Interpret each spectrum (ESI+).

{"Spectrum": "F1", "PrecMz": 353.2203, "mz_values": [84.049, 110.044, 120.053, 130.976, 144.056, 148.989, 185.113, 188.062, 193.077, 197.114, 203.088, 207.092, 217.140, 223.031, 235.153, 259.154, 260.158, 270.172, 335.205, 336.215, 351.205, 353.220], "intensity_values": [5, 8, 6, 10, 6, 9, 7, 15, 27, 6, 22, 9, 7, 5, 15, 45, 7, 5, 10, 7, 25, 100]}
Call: Fragments with one fitting formula: 144.056 C8H6N3+. Elutes at 4.1 min.

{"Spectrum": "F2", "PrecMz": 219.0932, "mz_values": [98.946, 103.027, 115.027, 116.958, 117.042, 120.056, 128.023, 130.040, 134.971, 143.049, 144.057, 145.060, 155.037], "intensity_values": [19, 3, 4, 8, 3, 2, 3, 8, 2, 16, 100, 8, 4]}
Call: Likely inorganic or metal-containing ion. This scan alone may not settle the call. Confidence 0.78. Elutes at 1.6 min.

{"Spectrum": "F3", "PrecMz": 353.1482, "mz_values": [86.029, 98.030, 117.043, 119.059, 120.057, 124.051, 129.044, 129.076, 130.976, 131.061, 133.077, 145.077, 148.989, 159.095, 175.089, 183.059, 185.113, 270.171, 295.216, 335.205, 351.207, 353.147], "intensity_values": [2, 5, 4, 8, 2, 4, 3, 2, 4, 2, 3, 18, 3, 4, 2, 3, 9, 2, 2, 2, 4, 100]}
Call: Tentative composition C18H22N2NaO4+. This scan alone may not settle the call. Elutes at 4.2 min.

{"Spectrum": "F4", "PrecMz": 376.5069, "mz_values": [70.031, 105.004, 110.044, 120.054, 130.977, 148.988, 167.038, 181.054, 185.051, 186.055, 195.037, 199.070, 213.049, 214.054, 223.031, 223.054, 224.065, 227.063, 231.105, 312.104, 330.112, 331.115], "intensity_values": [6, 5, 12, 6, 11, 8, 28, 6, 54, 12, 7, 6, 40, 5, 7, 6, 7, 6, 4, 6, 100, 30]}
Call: Likely inorganic or metal-containing ion. This scan alone may not settle the call. Confidence 0.73. Elutes at 4.1 min.

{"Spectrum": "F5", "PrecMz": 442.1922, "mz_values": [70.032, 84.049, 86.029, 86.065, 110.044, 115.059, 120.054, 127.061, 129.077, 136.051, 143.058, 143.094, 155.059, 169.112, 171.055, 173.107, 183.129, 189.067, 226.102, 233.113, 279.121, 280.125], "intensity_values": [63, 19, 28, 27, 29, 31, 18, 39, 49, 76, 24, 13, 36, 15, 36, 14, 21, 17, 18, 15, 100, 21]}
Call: Fragments with one fitting formula: 173.107 C11H13N2+. Elutes at 2.4 min.

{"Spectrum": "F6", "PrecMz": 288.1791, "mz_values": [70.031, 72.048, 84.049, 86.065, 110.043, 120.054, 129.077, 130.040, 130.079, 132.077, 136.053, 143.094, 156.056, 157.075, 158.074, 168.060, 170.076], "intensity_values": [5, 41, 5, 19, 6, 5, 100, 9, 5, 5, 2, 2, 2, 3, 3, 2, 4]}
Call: Reads as magnesium adduct ion (MgC13H28O5+). Confidence 0.64. Elutes at 2.2 min.

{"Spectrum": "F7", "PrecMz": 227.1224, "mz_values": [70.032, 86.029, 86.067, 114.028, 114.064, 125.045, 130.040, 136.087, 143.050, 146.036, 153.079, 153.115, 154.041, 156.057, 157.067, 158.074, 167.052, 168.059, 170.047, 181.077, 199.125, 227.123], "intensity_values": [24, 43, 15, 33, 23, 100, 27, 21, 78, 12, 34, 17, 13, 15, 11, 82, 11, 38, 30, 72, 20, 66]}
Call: No confident match or formula. Elutes at 1.8 min.

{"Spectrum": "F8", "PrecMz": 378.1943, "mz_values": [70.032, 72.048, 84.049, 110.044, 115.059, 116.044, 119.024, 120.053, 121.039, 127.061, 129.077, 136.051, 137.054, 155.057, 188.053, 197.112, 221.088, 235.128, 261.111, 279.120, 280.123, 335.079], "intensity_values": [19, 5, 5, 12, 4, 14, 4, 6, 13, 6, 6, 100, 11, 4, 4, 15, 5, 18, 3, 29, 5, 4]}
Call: Reads as magnesium adduct ion (MgC11H31N4O7Na+). Confidence 0.76. Elutes at 1.8 min.

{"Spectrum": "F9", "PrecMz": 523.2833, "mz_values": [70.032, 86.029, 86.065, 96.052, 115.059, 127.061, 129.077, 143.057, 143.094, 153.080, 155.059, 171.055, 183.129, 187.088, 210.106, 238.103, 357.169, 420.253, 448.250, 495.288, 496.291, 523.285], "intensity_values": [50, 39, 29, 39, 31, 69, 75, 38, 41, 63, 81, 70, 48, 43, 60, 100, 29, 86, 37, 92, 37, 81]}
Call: Losses from the precursor: CO to 495.288, C2H5NO2 to 448.250. Elutes at 2.3 min.

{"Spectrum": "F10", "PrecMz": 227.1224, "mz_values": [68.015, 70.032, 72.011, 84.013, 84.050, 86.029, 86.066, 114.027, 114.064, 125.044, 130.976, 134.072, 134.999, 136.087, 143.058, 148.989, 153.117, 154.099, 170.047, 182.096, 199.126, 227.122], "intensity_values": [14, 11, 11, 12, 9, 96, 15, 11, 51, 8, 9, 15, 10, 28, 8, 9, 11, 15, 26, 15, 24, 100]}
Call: The ion at 114.064 would be the monomer if this is a proton-bound dimer. Losses from the precursor: CO to 199.126. Elutes at 1.3 min.

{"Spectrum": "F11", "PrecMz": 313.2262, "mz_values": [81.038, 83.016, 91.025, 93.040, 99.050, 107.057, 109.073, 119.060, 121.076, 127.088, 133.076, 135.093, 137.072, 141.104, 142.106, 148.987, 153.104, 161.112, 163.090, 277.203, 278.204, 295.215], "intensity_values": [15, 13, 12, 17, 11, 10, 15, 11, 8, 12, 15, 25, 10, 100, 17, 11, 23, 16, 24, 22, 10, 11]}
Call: Losses from the precursor: H2O to 295.215. Fragments with one fitting formula: 133.076 C8H9N2+, 121.076 C7H9N2+. Elutes at 4.1 min.

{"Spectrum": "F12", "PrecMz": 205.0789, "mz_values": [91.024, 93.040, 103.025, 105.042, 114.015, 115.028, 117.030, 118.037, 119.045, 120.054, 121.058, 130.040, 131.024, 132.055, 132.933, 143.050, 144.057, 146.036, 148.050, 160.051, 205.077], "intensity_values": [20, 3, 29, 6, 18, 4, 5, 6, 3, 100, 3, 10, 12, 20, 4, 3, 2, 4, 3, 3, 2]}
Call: Losses from the precursor: C3H9NO2 to 114.015. Elutes at 1.5 min.

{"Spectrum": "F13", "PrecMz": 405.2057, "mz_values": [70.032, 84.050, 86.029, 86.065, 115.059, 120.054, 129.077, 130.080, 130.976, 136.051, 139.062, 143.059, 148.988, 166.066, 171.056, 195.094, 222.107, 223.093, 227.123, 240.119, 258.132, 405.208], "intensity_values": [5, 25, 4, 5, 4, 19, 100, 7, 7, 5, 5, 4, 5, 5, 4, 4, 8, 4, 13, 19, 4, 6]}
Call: Reads as magnesium adduct ion (MgC14H34N2O8Na+). Confidence 0.58. Elutes at 1.9 min.

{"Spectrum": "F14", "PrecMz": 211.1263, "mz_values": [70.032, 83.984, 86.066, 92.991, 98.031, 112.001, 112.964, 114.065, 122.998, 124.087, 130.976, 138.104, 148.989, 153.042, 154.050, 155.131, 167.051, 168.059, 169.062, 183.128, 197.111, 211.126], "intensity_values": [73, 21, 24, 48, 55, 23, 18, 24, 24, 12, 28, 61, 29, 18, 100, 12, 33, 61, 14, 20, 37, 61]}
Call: No annotation. Elutes at 1.8 min.

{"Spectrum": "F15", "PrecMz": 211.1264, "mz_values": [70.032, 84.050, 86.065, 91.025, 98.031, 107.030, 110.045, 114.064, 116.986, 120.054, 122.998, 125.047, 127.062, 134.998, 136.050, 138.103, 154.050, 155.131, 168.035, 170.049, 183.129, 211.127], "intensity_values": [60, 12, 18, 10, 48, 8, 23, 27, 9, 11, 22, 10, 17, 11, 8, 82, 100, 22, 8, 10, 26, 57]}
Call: No confident match or formula. Elutes at 1.2 min.

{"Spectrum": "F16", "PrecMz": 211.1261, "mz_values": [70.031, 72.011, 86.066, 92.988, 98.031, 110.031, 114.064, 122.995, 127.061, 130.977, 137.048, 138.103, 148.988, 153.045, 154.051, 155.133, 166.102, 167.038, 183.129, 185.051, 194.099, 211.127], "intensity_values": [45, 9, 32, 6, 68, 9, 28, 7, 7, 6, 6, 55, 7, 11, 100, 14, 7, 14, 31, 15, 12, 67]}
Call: Losses from the precursor: NH3 to 194.099. Elutes at 3.9 min.

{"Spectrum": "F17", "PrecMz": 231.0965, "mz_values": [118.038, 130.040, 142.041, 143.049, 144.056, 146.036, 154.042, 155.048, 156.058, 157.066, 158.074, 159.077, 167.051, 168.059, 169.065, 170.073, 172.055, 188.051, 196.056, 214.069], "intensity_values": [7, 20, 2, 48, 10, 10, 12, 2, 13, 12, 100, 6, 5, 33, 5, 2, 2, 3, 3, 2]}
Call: No confident match or formula. Elutes at 1.6 min.

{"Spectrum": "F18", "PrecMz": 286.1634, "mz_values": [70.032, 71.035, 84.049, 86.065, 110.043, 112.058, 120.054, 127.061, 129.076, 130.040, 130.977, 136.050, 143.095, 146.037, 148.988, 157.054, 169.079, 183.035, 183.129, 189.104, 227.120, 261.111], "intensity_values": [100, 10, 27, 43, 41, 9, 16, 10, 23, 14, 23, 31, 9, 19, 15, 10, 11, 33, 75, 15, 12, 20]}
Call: Fragments with one fitting formula: 136.050 C6H6N3O+. Elutes at 1.3 min.

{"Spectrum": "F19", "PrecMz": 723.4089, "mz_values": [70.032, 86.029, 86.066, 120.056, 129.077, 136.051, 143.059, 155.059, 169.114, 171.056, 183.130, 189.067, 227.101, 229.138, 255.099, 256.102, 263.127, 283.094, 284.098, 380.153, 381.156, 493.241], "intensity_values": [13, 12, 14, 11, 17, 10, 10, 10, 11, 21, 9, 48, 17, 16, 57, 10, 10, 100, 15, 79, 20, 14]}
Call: Unassigned. Elutes at 4.0 min.

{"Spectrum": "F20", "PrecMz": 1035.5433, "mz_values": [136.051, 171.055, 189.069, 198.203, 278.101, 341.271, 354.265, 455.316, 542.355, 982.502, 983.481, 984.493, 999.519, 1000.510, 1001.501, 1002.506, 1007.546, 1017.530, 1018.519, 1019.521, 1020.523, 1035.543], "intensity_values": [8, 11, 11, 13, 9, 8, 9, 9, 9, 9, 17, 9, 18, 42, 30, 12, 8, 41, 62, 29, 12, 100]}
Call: Losses from the precursor: H2O to 1017.530, CO to 1007.546, 2 H2O to 999.519. Elutes at 4.2 min.

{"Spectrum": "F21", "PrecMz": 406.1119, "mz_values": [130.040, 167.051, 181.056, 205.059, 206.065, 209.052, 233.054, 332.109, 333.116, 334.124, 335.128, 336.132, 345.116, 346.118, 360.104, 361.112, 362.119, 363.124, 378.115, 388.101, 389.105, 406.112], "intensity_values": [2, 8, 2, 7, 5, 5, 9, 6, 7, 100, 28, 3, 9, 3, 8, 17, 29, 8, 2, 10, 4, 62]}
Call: No annotation. Elutes at 4.2 min.

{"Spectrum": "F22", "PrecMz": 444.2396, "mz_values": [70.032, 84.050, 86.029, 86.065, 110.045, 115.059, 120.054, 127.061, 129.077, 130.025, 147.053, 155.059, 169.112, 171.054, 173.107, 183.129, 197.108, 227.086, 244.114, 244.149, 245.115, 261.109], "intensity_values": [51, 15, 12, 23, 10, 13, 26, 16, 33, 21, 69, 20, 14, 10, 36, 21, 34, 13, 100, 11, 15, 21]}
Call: Fragments with one fitting formula: 173.107 C11H13N2+. Elutes at 1.5 min.

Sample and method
Organism listed for the study: Skin microbe isolates
Mass spectrometer: impact HD
Sample: material: culture extract of skin isolate; setting: human skin isolate; medium: TSB; extract: SPE HLB, 100% MeOH elution
Study: Human Skin Microbiome Isolates
Keywords: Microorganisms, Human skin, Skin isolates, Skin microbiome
